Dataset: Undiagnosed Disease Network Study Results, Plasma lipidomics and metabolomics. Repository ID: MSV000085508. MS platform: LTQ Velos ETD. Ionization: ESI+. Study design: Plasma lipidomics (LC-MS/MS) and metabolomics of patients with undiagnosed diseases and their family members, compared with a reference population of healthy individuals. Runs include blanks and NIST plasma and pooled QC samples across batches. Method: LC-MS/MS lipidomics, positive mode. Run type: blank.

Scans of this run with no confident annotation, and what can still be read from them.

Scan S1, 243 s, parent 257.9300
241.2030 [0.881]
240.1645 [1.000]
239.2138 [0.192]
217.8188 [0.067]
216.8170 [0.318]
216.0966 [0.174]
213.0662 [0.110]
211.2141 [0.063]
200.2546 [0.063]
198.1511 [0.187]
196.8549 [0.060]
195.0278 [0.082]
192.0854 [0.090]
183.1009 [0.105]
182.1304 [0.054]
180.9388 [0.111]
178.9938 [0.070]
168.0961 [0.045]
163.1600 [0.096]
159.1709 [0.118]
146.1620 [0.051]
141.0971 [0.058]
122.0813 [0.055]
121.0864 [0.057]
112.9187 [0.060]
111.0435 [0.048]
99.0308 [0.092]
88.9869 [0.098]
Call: No confident formula. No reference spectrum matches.

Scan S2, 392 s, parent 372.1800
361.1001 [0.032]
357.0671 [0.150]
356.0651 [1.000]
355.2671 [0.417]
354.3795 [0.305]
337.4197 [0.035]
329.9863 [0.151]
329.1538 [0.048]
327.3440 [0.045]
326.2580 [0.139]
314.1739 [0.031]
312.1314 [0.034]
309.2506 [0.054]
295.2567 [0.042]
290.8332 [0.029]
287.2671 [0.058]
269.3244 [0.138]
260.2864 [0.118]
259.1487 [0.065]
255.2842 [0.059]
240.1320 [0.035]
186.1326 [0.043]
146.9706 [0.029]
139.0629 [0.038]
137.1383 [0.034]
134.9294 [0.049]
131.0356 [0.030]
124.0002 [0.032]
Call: Ion formula probably C21H26NO5+.

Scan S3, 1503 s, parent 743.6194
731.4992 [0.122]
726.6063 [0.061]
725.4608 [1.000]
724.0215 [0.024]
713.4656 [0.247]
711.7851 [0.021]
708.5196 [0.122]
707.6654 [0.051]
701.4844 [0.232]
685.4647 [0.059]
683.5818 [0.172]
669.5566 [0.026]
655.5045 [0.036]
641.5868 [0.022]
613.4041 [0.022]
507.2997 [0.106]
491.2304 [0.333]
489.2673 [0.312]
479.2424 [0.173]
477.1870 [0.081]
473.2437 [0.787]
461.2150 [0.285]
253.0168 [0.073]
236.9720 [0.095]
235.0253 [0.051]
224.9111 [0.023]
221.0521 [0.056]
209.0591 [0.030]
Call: Ion formula probably C47H83O6+. This scan alone may not settle the call. Much of the strong signal is not assigned to this ion.

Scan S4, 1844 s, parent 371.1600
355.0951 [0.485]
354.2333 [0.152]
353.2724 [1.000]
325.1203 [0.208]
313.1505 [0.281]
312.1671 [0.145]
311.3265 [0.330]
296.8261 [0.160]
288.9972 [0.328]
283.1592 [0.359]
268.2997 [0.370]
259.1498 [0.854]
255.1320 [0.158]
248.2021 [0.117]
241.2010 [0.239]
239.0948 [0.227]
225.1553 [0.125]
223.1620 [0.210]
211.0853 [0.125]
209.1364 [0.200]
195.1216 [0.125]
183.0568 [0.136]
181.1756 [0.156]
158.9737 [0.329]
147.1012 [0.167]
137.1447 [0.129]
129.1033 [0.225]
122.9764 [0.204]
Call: Neutral losses: C2H6O to 325.1203. Small ions: 129.1033 C6H13N2O+. No confident formula. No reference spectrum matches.
